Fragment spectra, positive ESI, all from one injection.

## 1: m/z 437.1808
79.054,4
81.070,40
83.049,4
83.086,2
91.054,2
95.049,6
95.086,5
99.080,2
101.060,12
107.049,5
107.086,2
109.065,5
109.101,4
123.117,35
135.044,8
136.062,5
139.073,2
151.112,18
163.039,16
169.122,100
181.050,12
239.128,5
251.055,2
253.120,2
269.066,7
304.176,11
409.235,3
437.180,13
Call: Tentative composition C22H29O9+. Estimated probability 0.53. It comes off at 212 s.
Peaks: 437.180 C22H29O9+ precursor; 269.066 C12H13O7+ loss of C10H16O2; 239.128 C13H19O4+ loss of C9H10O5; 181.050 C9H9O4+; 169.122 C10H17O2+; 163.039 C9H7O3+; 151.112 C10H15O+; 135.044 C8H7O2+; 123.117 C9H15+; 109.065 C7H9O+; 107.049 C7H7O+; 101.060 C5H9O2+; 95.086 C7H11+; 95.049 C6H7O+; 81.070 C6H9+; 79.054 C6H7+

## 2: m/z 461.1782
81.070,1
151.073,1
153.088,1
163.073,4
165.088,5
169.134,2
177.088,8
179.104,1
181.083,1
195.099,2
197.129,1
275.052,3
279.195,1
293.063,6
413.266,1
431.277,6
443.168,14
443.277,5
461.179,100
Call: Tentative composition C22H30NaO9+. Estimated probability 0.64. It comes off at 196 s.
Peaks: 461.179 C22H30NaO9+ precursor; 443.168 C22H28NaO8+ loss of H2O; 293.063 C12H14NaO7+ loss of C10H16O2; 279.195 C17H27O3+ loss of C5H3NaO6; 275.052 C12H12NaO6+ loss of C10H18O3; 195.099 C9H16NaO3+; 181.083 C8H14NaO3+; 179.104 C9H16NaO2+; 177.088 C9H14NaO2+; 165.088 C8H14NaO2+; 163.073 C8H12NaO2+; 153.088 C7H14NaO2+; 151.073 C7H12NaO2+; 81.070 C6H9+

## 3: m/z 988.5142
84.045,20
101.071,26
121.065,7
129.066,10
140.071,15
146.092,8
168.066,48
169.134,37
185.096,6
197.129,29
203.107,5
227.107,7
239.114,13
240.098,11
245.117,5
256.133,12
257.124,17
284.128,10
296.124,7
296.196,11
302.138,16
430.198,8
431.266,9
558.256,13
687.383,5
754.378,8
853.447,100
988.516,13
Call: Small ions: 169.134 C9H17N2O+, 168.066 C8H10NO3+, 146.092 C5H12N3O2+, 140.071 C7H10NO2+, 129.066 C5H9N2O2+, 121.065 C8H9O+, 101.071 C4H9N2O+, 84.045 C4H6NO+. Often a marker: 84.045 (glutamate or glutamine fragment); isomers are possible. It comes off at 232 s.

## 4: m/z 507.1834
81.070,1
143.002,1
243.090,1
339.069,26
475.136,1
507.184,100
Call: C23H32NaO11+; most likely C23H32O11 as [M+Na]+. No structure assigned. Estimated probability 0.90. It comes off at 215 s.
Peaks: 507.184 C23H32NaO11+ precursor; 339.069 C13H16NaO9+ loss of C10H16O2

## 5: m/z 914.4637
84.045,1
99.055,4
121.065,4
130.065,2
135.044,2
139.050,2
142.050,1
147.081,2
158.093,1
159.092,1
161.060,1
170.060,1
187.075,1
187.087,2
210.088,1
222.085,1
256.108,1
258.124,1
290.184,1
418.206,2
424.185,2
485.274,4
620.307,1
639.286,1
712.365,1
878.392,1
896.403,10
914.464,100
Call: Small ions: 159.092 C10H11N2+, 142.050 C6H8NO3+, 139.050 C6H7N2O2+, 130.065 C9H8N+, 121.065 C8H9O+, 99.055 C4H7N2O+, 84.045 C4H6NO+. It comes off at 228 s.

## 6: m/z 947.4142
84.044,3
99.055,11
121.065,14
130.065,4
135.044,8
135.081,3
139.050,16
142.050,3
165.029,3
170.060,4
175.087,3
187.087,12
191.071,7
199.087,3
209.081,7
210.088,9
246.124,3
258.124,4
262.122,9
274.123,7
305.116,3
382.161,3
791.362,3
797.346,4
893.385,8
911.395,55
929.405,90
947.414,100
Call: Tentative composition C46H59N8O14+. Likely class: Peptidomimetics. Estimated probability 0.54. It comes off at 199 s.
Peaks: 947.414 C46H59N8O14+ precursor; 929.405 C46H57N8O13+ loss of H2O; 911.395 C46H55N8O12+ loss of 2 H2O; 893.385 C46H53N8O11+ loss of 3 H2O; 274.123 C19H16NO+; 262.122 C18H16NO+; 258.124 C14H16N3O2+; 210.088 C9H12N3O3+; 209.081 C11H13O4+; 191.071 C11H11O3+; 187.087 C11H11N2O+; 170.060 C11H8NO+; 139.050 C6H7N2O2+; 135.044 C8H7O2+; 121.065 C8H9O+; 99.055 C4H7N2O+

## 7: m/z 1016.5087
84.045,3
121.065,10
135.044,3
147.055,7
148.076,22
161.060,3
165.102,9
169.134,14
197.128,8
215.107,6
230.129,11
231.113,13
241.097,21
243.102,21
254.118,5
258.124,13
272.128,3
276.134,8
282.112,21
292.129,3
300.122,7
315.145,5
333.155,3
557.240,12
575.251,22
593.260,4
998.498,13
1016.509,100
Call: Neutral losses: H2O to 998.498. Small ions: 169.134 C9H17N2O+, 165.102 C9H13N2O+, 121.065 C8H9O+, 84.045 C4H6NO+. It comes off at 203 s.

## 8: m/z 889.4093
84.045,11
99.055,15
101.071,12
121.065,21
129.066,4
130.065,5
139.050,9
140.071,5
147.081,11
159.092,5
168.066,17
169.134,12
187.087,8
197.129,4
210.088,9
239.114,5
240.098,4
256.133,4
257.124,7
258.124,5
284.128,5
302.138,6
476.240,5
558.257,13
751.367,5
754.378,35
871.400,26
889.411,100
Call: Neutral losses: H2O to 871.400. Small ions: 169.134 C9H17N2O+, 168.066 C8H10NO3+, 159.092 C10H11N2+, 140.071 C7H10NO2+, 139.050 C6H7N2O2+, 130.065 C9H8N+, 129.066 C5H9N2O2+, 121.065 C8H9O+, 101.071 C4H9N2O+, 99.055 C4H7N2O+, 84.045 C4H6NO+. Often a marker: 130.065 (indole methylene), 84.045 (glutamate or glutamine fragment); isomers are possible. It comes off at 225 s.

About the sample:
Species: Methylobacter tundripaludum
Acquired on: Q-Exactive
Preparation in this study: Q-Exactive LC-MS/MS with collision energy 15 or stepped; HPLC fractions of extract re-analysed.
Method: stepped collision energy
Data set: Methylobacter Natural Product Discovery
Keywords: Natural Products, Mass spectrometry, MS/MS, Discovery
